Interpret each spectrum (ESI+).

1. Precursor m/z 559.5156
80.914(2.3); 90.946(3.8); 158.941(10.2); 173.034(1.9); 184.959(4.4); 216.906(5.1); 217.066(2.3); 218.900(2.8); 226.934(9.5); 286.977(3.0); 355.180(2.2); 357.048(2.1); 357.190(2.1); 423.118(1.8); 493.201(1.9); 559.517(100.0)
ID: Reads as inorganic or metal-containing ion. This scan alone may not settle the call. Observed at 10.9 min.

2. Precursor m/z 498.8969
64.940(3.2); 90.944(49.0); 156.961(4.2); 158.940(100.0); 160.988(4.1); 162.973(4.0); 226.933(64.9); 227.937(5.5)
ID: Reads as inorganic or metal-containing ion. Observed at 10.9 min.

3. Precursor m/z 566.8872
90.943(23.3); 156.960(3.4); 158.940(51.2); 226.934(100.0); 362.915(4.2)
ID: Reads as inorganic or metal-containing ion. Observed at 10.9 min.

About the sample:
Species named by the depositors: Rivulariaceae
Mass spectrometer: maXis
Preparation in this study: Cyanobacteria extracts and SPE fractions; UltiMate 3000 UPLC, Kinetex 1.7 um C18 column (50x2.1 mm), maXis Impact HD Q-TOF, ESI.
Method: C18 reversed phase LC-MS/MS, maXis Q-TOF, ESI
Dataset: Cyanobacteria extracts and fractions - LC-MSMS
